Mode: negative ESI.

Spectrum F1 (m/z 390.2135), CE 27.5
- 20-100%: 61.9883
- 5-20%: 59.0138 [C2H3O2-]
The ion is C18H32NO8-.

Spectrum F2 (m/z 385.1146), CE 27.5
- 20-100%: 137.0609 [C8H9O2-]
- 5-20%: 119.0502 [C8H7O-]
- 0-5%: 106.0425, 149.0243, 85.0295, 59.0139, 162.0231, 223.0613
Likely formula C17H22O10 ([M-H]-, ion C17H21O10-).

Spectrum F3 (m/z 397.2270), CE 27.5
- 20-100%: 397.2268 [C18H37O7S- precursor], 96.9600 [HO4S-]
- 5-20%: 79.9573, 122.9758 [C2H3O4S-]
- 0-5%: 116.9285, 95.9520, 59.0139, 94.9808, 115.9209
Tentatively 2-[2-(2-dodecoxyethoxy)ethoxy]ethyl hydrogen sulfate, CCCCCCCCCCCCOCCOCCOCCOS(=O)(=O)O or a related isomer (C18H38O7S, [M-H]-). Class: Organic sulfuric acids and derivatives.
Ranked candidates for C18H38O7S [M-H]-: 2-[2-(2-dodecoxyethoxy)ethoxy]ethyl hydrogen sulfate, CCCCCCCCCCCCOCCOCCOCCOS(=O)(=O)O (0.59); not listed (0.41)

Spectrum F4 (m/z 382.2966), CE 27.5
- 20-100%: 59.0139 [C2H3O2-]
The ion is C22H40NO4-.

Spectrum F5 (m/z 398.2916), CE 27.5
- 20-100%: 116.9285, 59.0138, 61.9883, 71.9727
Ion formula probably C22H40NO5-. Some main peaks are unassigned, so the spectrum may be mixed.

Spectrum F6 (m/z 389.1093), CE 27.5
- 20-100%: 59.0139 [C2H3O2-]
- 5-20%: 125.0243 [C6H5O3-], 163.0401 [C9H7O3-], 91.0553 [C7H7-], 85.0295 [C4H5O2-]
- 0-5%: 128.0353, 97.0294, 260.1047, 82.9542
Ion formula probably C16H21O11-.

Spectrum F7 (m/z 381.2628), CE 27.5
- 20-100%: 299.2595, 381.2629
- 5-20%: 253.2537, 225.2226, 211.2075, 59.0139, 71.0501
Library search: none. Formula: undetermined. By mass alone: 71.0501 C4H7O-, 59.0139 C2H3O2-.

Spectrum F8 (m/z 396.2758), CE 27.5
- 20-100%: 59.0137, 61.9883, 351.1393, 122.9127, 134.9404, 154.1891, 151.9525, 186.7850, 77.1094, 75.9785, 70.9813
Ion formula probably C22H38NO5-. Some main peaks are unassigned, so the spectrum may be mixed.

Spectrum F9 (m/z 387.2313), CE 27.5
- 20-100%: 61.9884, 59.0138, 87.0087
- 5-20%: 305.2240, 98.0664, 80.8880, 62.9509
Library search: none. Ranked ion formulas (unconfirmed): C19H35N2O4S-, score 0.36. By mass alone: 87.0087 C3H3O3-, 59.0138 C2H3O2-.

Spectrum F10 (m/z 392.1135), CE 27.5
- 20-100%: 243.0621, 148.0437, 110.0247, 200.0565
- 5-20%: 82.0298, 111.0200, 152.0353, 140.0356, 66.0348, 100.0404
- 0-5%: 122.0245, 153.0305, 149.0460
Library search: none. Ranked ion formulas (unconfirmed): C14H22N3O8S-, score 0.71. If right, neutral C14H23N3O8S, [M-H]-. Assuming C14H22N3O8S-: fragment formulas: 243.0621 C9H11N2O6-, 200.0565 C8H10NO5-, 152.0353 C7H6NO3-, 148.0437 C5H10NO2S-, 140.0356 C6H6NO3-, 122.0245 C6H4NO2-, 111.0200 C4H3N2O2-, 110.0247 C5H4NO2-, 100.0404 C4H6NO2-, 82.0298 C4H4NO-, 66.0348 C4H4N-.

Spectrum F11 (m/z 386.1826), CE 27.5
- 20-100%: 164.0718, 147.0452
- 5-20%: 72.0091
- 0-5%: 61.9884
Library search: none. Ranked ion formulas (unconfirmed): C18H28NO8-, score 0.86. Assuming C18H28NO8-: peaks explained: 164.0718 C9H10NO2-, 147.0452 C9H7O2-, 72.0091 C2H2NO2-.

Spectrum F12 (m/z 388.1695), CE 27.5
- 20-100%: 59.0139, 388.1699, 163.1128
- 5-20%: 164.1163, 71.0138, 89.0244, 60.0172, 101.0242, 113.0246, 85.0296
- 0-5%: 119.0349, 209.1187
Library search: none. Ranked ion formulas (unconfirmed): C20H26N3O3S-, score 0.85. If right, neutral C20H27N3O3S, [M-H]-. Assuming C20H26N3O3S-: fragment formulas: 163.1128 C11H15O-, 113.0246 C5H5O3-, 101.0242 C4H5O3-, 89.0244 C3H5O3-, 85.0296 C4H5O2-, 71.0138 C3H3O2-, 59.0139 C2H3O2-.

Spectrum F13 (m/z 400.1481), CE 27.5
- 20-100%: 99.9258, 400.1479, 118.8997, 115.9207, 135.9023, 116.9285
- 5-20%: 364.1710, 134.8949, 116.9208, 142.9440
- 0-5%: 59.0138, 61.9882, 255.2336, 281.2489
Reads as chromium adduct ion (CrC18H33O4Cl-).

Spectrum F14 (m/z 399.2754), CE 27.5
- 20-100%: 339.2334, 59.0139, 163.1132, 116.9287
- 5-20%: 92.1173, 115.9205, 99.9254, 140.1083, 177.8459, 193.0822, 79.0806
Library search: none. Formula: undetermined. By mass alone: 163.1132 C11H15O-, 140.1083 C8H14NO-, 59.0139 C2H3O2-.

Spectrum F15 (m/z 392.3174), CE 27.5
- 20-100%: 130.0873 [C6H12NO2-], 392.3176 [C24H42NO3- precursor]
- 5-20%: 59.0139 [C2H3O2-], 338.2216
- 0-5%: 337.2169, 61.9883, 128.1082, 348.3286
Likely the lipid FA 18:2 amide of leucine (C24H43NO3, [M-H]-).

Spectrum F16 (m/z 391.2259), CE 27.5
- 20-100%: 255.2331 [C16H31O2-]
- 5-20%: 152.9959 [C3H6O5P-], 59.0140 [C2H3O2-], 391.2256 [C19H36O6P- precursor]
- 0-5%: 78.9592 [O3P-], 256.2372
Likely formula C19H37O6P ([M-H]-, ion C19H36O6P-). Class: Glycerophospholipids.
Ranked candidates for C19H37O6P [M-H]-: CPA(16:0/0:0), CCCCCCCCCCCCCCCC(=O)OCC1COP(=O)(O)O1 (0.48); not listed (0.52)

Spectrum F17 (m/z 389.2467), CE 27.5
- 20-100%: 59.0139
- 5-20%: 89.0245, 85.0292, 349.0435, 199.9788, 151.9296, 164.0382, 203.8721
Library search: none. Formula: undetermined. By mass alone: 89.0245 C3H5O3-, 85.0292 C4H5O2-, 59.0139 C2H3O2-.

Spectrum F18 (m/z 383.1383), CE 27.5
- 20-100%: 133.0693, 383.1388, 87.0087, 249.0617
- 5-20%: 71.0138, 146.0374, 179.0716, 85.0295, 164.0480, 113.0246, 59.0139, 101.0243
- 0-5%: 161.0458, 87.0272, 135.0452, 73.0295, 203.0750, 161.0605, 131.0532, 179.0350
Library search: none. Ranked ion formulas (unconfirmed): C15H27O9S-, score 0.17. By mass alone: 113.0246 C5H5O3-, 101.0243 C4H5O3-, 87.0087 C3H3O3-, 85.0295 C4H5O2-, 71.0138 C3H3O2-, 59.0139 C2H3O2-.

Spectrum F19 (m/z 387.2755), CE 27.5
- 20-100%: 255.2332 [C16H31O2-]
- 5-20%: 61.9883, 59.0139 [C2H3O2-]
Likely formula C21H40O6 ([M-H]-, ion C21H39O6-).

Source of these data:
Source given for the study: Glycine max
Instrument: Q Exactive
Study: Reference metabolome of Glycine max, several tissues, redundant spectra removed
